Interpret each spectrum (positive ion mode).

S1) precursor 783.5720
m/z: 393.295 | int: 100 | label: C22H42NaO4+ / m/z: 413.264 | int: 30 | label: C24H38NaO4+ / m/z: 783.574 | int: 50 | label: C46H80NaO8+ (precursor)
Ion formula probably C46H80NaO8+. A better scan would help confirm this. Estimated probability 0.72. tR 207 s.

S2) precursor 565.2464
m/z: 205.044 | int: 1 / m/z: 215.143 | int: 2 / m/z: 223.051 | int: 10 | label: C11H12O3P+ / m/z: 241.059 | int: 2 / m/z: 243.173 | int: 1 / m/z: 271.204 | int: 4 | label: C19H27O+ / m/z: 279.115 | int: 7 / m/z: 297.130 | int: 2 / m/z: 335.175 | int: 6 / m/z: 397.054 | int: 3 / m/z: 453.123 | int: 13 | label: C21H27O7P2+ / m/z: 509.186 | int: 59 | label: C25H35O7P2+ / m/z: 565.248 | int: 100 | label: C29H43O7P2+ (precursor)
Ion formula probably C29H43O7P2+. Estimated probability 0.58. tR 284 s.

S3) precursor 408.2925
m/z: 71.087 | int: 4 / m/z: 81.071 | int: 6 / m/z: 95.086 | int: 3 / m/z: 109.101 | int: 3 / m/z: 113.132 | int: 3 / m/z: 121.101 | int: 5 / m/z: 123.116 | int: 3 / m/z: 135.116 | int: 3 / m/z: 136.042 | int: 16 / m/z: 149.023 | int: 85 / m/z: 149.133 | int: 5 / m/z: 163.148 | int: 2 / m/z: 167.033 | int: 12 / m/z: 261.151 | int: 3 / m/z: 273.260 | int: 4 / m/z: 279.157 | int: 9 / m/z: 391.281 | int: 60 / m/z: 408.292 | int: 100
Ion formula probably C24H42NO2S+. A better scan would help confirm this. Much of the strong signal is not assigned to this ion. tR 205 s.

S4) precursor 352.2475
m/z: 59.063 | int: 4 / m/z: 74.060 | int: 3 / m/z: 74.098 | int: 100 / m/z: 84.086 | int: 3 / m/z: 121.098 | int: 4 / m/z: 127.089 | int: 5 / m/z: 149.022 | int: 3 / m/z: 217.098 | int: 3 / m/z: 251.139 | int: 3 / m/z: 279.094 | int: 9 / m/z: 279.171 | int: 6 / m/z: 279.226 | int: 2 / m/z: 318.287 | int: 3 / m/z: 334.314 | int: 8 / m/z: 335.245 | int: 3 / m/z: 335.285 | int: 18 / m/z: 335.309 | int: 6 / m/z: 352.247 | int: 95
Ion formula probably C20H34NO4+. This spectrum alone may not be enough to confirm it. tR 210 s.

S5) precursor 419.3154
m/z: 57.072 | int: 7 / m/z: 71.086 | int: 16 / m/z: 85.103 | int: 11 / m/z: 121.028 | int: 1 / m/z: 127.148 | int: 13 | label: C9H19+ / m/z: 149.023 | int: 52 | label: C8H5O3+ / m/z: 167.031 | int: 5 / m/z: 275.163 | int: 18 | label: C17H23O3+ / m/z: 293.173 | int: 10 | label: C17H25O4+ / m/z: 419.314 | int: 100 | label: C26H43O4+ (precursor)
[M+H]+ of C26H42O4; probably Diisononyl phthalate, CC(C)CCCCCCOC(=O)c1ccccc1C(=O)OCCCCCCC(C)C or a near isomer. Estimated probability 0.76. tR 281 s.
Candidates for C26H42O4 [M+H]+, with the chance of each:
Diisononyl phthalate, CC(C)CCCCCCOC(=O)c1ccccc1C(=O)OCCCCCCC(C)C, p=0.76
Bis(3,5,5-trimethylhexyl) phthalate, CC(CCOC(=O)c1ccccc1C(=O)OCCC(C)CC(C)(C)C)CC(C)(C)C, p=0.08
not listed, p=0.16

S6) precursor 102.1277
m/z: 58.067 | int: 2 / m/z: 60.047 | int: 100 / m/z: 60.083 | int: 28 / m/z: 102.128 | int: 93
Ion formula probably C6H16N+. tR 276 s.

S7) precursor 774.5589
m/z: 184.072 | int: 14 | label: C5H15NO4P+ / m/z: 756.554 | int: 22 | label: C42H79NO8P+ / m/z: 772.089 | int: 1 / m/z: 774.562 | int: 100 | label: C42H81NO9P+ (precursor)
Likely the lipid PC 34:2;O (C42H80NO9P, [M+H]+). Estimated probability 0.75. tR 266 s.

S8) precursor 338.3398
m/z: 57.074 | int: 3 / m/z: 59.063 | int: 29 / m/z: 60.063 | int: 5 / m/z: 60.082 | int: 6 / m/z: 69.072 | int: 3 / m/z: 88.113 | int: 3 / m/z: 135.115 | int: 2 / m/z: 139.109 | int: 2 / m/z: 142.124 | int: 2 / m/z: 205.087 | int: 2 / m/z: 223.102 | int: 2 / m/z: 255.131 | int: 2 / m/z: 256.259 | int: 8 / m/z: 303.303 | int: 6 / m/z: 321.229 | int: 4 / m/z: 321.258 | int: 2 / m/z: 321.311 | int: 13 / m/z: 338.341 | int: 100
Ion formula C22H44NO+; adduct and structure open. A better scan would help confirm this. tR 228 s.

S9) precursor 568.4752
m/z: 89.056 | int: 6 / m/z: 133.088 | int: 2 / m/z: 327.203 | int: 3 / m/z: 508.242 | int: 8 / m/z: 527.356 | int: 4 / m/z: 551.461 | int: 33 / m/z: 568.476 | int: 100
Ion formula probably C30H66NO8+. A better scan would help confirm this. tR 209 s.

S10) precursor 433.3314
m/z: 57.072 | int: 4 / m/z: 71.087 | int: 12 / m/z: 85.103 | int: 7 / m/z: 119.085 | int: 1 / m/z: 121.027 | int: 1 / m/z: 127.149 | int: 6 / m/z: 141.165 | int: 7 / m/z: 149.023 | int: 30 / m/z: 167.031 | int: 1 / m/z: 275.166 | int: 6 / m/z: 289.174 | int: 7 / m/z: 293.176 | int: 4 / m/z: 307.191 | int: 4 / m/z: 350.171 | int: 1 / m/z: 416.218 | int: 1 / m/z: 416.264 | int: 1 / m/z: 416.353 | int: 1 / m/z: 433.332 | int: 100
Ion formula C27H45O4+; adduct and structure open. A better scan would help confirm this. tR 305 s.

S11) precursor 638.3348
m/z: 215.143 | int: 2 / m/z: 223.052 | int: 5 | label: C11H12O3P+ / m/z: 271.206 | int: 5 | label: C19H27O+ / m/z: 279.115 | int: 7 / m/z: 335.178 | int: 10 / m/z: 397.060 | int: 2 / m/z: 453.123 | int: 11 | label: C21H27O7P2+ / m/z: 509.185 | int: 30 | label: C25H35O7P2+ / m/z: 565.248 | int: 32 | label: C29H43O7P2+ / m/z: 621.310 | int: 100 | label: C33H51O7P2+ / m/z: 638.336 | int: 16 | label: C33H54NO7P2+ (precursor)
Ion formula probably C33H54NO7P2+. Estimated probability 0.59. tR 280 s.
Candidates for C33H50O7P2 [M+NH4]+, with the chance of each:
CC(C)(C)c1ccc(OP2OCC3(CO2)COP(=O)(Oc2ccc(C(C)(C)C)cc2C(C)(C)C)OC3)c(C(C)(C)C)c1, p=0.39
not listed, p=0.61

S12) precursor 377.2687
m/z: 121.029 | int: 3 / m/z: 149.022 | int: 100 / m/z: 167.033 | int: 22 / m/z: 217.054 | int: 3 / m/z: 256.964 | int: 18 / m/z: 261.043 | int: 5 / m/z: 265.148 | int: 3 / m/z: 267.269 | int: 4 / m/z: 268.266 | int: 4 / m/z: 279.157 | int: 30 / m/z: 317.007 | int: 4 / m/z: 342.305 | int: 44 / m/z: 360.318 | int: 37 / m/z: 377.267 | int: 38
Ion formula probably C23H37O4+. This ion alone may not settle the call. tR 221 s.

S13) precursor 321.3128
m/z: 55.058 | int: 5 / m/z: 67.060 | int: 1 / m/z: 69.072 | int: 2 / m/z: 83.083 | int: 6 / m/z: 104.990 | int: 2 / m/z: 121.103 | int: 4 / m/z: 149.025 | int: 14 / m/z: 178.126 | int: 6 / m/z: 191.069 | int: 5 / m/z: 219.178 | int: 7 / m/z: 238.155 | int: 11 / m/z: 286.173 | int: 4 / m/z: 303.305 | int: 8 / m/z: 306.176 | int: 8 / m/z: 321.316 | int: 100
Ion formula probably C22H41O+. A better scan would help confirm this. tR 271 s.

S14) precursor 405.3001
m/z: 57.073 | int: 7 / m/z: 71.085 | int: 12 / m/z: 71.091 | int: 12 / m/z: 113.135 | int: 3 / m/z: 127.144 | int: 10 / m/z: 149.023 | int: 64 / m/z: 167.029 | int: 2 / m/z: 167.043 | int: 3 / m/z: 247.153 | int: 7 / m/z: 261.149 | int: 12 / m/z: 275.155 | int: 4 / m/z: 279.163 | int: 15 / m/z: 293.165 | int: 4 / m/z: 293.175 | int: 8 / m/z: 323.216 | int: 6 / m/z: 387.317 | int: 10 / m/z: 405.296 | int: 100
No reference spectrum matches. Ranked ion formulas (unconfirmed): C25H41O4+ 0.43. Fragments with one fitting formula: 71.085 C5H11+. tR 261 s.

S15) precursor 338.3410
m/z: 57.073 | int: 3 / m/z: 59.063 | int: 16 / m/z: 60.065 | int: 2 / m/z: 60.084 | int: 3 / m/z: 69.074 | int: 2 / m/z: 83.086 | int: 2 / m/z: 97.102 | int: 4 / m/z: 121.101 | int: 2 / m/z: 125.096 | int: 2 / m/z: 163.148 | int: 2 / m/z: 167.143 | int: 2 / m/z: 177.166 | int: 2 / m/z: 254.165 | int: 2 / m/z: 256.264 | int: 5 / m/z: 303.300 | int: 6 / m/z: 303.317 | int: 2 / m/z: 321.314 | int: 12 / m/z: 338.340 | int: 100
Ion formula C22H44NO+; adduct and structure open. tR 261 s.

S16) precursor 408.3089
m/z: 57.073 | int: 2 / m/z: 71.087 | int: 4 / m/z: 113.133 | int: 5 | label: C8H17+ / m/z: 149.023 | int: 100 | label: C8H5O3+ / m/z: 167.034 | int: 19 | label: C8H7O4+ / m/z: 261.149 | int: 5 / m/z: 279.159 | int: 15 | label: C16H23O4+ / m/z: 391.284 | int: 33 | label: C24H39O4+
Ion C24H42NO4+, likely [M+NH4]+ of C24H38O4; structure open. Likely class: Benzene and substituted derivatives. Estimated probability 0.87. tR 244 s.
Candidates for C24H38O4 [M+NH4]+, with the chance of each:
Bis(2-ethylhexyl) terephthalate, CCCCC(CC)COC(=O)c1ccc(C(=O)OCC(CC)CCCC)cc1, p=0.30
bis(2-ethylhexyl) benzene-1,3-dicarboxylate, CCCCC(CC)COC(=O)c1cccc(C(=O)OCC(CC)CCCC)c1, p=0.09
dioctyl benzene-1,4-dicarboxylate, CCCCCCCCOC(=O)c1ccc(C(=O)OCCCCCCCC)cc1, p=0.06
bis(6-methylheptyl) benzene-1,3-dicarboxylate, CC(C)CCCCCOC(=O)c1cccc(C(=O)OCCCCCC(C)C)c1, p=0.04
dioctyl benzene-1,3-dicarboxylate, CCCCCCCCOC(=O)c1cccc(C(=O)OCCCCCCCC)c1, p=0.04
not listed, p=0.47

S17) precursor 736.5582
m/z: 184.072 | int: 14 | label: C10H11NNaO+ / m/z: 551.489 | int: 2 / m/z: 678.505 | int: 100 | label: C42H65N5NaO+ / m/z: 736.553 | int: 39 | label: C44H71N7NaO+ (precursor)
Ion formula probably C44H71N7NaO+. A better scan would help confirm this. Estimated probability 0.78. tR 313 s.

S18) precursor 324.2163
m/z: 86.097 | int: 4 / m/z: 113.058 | int: 2 / m/z: 121.029 | int: 2 / m/z: 149.022 | int: 47 | label: C8H5O3+ / m/z: 181.062 | int: 3 / m/z: 205.084 | int: 21 / m/z: 223.107 | int: 5 / m/z: 241.123 | int: 2 / m/z: 264.131 | int: 2 / m/z: 264.204 | int: 2 / m/z: 279.159 | int: 47 | label: C16H23O4+ / m/z: 282.118 | int: 2 / m/z: 282.174 | int: 3 / m/z: 282.189 | int: 2 / m/z: 289.165 | int: 3 / m/z: 307.186 | int: 2 / m/z: 307.265 | int: 3 / m/z: 324.216 | int: 100 | label: C18H30NO4+ (precursor)
Ion formula probably C18H30NO4+. This spectrum alone may not be enough to confirm it. Estimated probability 0.77. tR 270 s.
Candidates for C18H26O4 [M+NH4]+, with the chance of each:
Dipentyl phthalate, CCCCCOC(=O)c1ccccc1C(=O)OCCCCC, p=0.28
not listed, p=0.72

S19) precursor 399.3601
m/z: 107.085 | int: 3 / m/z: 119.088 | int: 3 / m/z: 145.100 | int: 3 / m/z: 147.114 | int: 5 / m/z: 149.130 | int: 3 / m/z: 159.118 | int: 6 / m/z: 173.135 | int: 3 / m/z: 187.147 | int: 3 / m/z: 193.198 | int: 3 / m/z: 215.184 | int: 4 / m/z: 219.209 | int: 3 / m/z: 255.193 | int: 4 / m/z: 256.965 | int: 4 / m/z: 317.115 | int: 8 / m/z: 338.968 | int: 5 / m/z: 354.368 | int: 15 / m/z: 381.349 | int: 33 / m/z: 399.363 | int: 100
Ion formula C28H47O+; adduct and structure open. A better scan would help confirm this. tR 299 s.

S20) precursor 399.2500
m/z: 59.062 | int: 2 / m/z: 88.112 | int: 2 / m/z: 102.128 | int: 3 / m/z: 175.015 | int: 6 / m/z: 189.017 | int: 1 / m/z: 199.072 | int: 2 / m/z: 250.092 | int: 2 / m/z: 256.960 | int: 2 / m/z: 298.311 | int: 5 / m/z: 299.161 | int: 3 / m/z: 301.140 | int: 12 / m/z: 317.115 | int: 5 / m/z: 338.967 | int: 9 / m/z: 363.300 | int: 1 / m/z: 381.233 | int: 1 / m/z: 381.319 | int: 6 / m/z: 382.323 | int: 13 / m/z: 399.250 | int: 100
Ion formula probably C23H36NaO4+. tR 220 s.

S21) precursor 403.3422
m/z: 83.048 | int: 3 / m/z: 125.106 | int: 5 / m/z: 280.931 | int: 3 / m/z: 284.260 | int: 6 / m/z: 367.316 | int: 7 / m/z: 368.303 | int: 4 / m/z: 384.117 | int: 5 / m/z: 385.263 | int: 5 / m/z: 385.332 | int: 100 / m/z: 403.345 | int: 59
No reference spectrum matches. Ranked ion formulas (unconfirmed): C23H47O5+ 0.78; C24H43N4O+ 0.15. The first would be C23H46O5 as [M+H]+. Mass differences fit H2O to 385.332. tR 208 s.

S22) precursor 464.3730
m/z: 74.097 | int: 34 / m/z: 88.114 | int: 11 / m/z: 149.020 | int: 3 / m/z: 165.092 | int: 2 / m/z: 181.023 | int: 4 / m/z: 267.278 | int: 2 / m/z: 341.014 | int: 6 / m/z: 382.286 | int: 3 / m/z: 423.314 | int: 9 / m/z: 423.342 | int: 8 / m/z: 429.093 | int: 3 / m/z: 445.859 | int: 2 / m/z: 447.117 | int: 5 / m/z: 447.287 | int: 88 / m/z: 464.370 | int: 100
Ion formula probably C28H50NO4+. A better scan would help confirm this. tR 221 s.

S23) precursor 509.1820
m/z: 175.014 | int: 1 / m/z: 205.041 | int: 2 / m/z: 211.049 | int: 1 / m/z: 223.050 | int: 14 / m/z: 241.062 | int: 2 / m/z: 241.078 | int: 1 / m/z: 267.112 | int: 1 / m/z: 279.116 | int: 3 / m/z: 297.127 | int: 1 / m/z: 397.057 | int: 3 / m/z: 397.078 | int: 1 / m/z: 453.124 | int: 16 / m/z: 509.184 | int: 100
Reads as metal adduct ion. Estimated probability 0.66. tR 284 s.

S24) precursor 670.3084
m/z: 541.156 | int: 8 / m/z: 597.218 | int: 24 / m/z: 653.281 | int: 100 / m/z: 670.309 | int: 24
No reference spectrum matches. Ranked ion formulas (unconfirmed): C32H48NO14+ 0.59. The first would be C32H44O14 as [M+NH4]+. Assuming C32H48NO14+: main product ions: 653.281 C32H45O14+, 597.218 C28H37O14+, 541.156 C24H29O14+. Mass differences fit NH3 to 653.281. tR 222 s.

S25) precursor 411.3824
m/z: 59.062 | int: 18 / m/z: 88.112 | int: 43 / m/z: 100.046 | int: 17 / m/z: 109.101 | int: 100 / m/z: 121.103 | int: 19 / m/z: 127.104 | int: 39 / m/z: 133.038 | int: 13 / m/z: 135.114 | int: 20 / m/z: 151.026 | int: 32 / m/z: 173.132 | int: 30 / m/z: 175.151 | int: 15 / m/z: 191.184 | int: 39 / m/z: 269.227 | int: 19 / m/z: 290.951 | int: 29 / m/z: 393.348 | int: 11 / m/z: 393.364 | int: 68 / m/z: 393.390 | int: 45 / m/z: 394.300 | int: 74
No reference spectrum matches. No confident formula. Fragments with one fitting formula: 173.132 C13H17+, 109.101 C8H13+, 88.112 C5H14N+. tR 277 s.

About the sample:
Source: Homo sapiens
Sample: genotype: PPP1R3B knockdown (shRNA 2640); treatment: oleic acid 200 uM; time: 24 h; method: positive mode QTOF lipidomics; strain: HuH-7 Lok; medium: delipidated serum DMEM; material: cultured hepatoma cells
Data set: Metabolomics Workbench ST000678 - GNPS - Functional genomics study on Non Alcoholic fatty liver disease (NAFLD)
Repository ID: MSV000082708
